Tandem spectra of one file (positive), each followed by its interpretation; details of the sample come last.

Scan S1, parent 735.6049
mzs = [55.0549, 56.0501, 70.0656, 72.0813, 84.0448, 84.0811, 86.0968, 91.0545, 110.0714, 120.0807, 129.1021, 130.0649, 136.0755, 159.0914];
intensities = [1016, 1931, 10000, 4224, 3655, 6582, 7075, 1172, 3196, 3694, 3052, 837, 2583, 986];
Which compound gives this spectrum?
Small ions: 159.0914 C10H11N2+, 130.0649 C9H8N+, 120.0807 C8H10N+, 110.0714 C5H8N3+, 91.0545 C7H7+, 86.0968 C5H12N+, 84.0811 C5H10N+, 84.0448 C4H6NO+, 72.0813 C4H10N+, 70.0656 C4H8N+, 56.0501 C3H6N+, 55.0549 C4H7+. Eluted at 2.5 min.

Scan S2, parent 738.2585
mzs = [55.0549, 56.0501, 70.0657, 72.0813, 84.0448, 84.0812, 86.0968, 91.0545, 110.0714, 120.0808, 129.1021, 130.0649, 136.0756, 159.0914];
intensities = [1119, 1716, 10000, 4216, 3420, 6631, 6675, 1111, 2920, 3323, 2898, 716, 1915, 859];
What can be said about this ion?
Small ions: 159.0914 C10H11N2+, 136.0756 C8H10NO+, 130.0649 C9H8N+, 129.1021 C6H13N2O+, 120.0808 C8H10N+, 110.0714 C5H8N3+, 91.0545 C7H7+, 86.0968 C5H12N+, 84.0812 C5H10N+, 84.0448 C4H6NO+, 72.0813 C4H10N+, 70.0657 C4H8N+, 56.0501 C3H6N+, 55.0549 C4H7+. Eluted at 2.5 min.

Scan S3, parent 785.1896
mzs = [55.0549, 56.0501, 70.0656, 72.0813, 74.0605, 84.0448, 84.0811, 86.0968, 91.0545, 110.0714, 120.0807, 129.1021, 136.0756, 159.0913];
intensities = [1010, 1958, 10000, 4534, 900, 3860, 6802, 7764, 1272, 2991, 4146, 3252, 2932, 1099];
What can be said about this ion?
Small ions: 120.0807 C8H10N+, 110.0714 C5H8N3+, 91.0545 C7H7+, 86.0968 C5H12N+, 84.0811 C5H10N+, 84.0448 C4H6NO+, 74.0605 C3H8NO+, 72.0813 C4H10N+, 70.0656 C4H8N+, 56.0501 C3H6N+, 55.0549 C4H7+. Eluted at 2.5 min.

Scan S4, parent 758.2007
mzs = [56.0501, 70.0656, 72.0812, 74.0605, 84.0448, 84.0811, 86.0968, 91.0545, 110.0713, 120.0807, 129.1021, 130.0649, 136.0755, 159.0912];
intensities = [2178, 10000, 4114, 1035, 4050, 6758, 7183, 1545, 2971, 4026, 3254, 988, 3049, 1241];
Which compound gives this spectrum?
Small ions: 130.0649 C9H8N+, 120.0807 C8H10N+, 110.0713 C5H8N3+, 91.0545 C7H7+, 86.0968 C5H12N+, 84.0811 C5H10N+, 84.0448 C4H6NO+, 74.0605 C3H8NO+, 72.0812 C4H10N+, 70.0656 C4H8N+, 56.0501 C3H6N+. Eluted at 2.5 min.

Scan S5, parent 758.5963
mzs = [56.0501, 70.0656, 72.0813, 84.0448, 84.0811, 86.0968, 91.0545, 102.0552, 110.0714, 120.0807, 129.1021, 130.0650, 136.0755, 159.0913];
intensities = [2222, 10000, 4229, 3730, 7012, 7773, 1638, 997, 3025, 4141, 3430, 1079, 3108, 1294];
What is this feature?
Small ions: 159.0913 C10H11N2+, 130.0650 C9H8N+, 120.0807 C8H10N+, 110.0714 C5H8N3+, 102.0552 C4H8NO2+, 91.0545 C7H7+, 86.0968 C5H12N+, 84.0811 C5H10N+, 84.0448 C4H6NO+, 72.0813 C4H10N+, 70.0656 C4H8N+, 56.0501 C3H6N+. Eluted at 2.5 min.

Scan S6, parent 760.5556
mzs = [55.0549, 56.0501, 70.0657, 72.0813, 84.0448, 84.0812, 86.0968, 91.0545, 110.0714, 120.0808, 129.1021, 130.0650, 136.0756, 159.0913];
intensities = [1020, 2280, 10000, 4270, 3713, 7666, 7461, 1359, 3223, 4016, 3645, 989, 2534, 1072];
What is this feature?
Small ions: 159.0913 C10H11N2+, 130.0650 C9H8N+, 120.0808 C8H10N+, 110.0714 C5H8N3+, 91.0545 C7H7+, 86.0968 C5H12N+, 84.0812 C5H10N+, 84.0448 C4H6NO+, 72.0813 C4H10N+, 70.0657 C4H8N+, 56.0501 C3H6N+, 55.0549 C4H7+. Eluted at 2.5 min.

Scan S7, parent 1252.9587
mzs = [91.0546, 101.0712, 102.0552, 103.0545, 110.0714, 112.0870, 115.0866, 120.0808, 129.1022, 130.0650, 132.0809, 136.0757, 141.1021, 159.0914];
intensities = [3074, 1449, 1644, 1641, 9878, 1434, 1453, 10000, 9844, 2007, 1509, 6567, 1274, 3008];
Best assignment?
Small ions: 159.0914 C10H11N2+, 136.0757 C8H10NO+, 132.0809 C9H10N+, 130.0650 C9H8N+, 129.1022 C6H13N2O+, 120.0808 C8H10N+, 115.0866 C5H11N2O+, 112.0870 C5H10N3+, 110.0714 C5H8N3+, 103.0545 C8H7+, 102.0552 C4H8NO2+, 101.0712 C4H9N2O+, 91.0546 C7H7+. Eluted at 2.5 min.

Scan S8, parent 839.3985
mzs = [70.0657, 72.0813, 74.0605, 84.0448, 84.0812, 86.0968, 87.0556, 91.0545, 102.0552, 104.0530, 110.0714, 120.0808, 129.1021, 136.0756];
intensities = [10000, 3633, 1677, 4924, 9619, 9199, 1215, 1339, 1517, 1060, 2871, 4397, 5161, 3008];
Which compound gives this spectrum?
Small ions: 129.1021 C6H13N2O+, 120.0808 C8H10N+, 110.0714 C5H8N3+, 102.0552 C4H8NO2+, 91.0545 C7H7+, 87.0556 C3H7N2O+, 86.0968 C5H12N+, 84.0812 C5H10N+, 84.0448 C4H6NO+, 74.0605 C3H8NO+, 72.0813 C4H10N+, 70.0657 C4H8N+. Eluted at 2.5 min.

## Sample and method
Mass spectrometer: Q Exactive Plus
Study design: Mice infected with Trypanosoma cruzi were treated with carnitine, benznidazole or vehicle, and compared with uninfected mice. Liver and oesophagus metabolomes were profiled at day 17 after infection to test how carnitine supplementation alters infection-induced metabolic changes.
Sample: run type: blank; method: C8 column, positive mode, Q Exactive Plus
Study: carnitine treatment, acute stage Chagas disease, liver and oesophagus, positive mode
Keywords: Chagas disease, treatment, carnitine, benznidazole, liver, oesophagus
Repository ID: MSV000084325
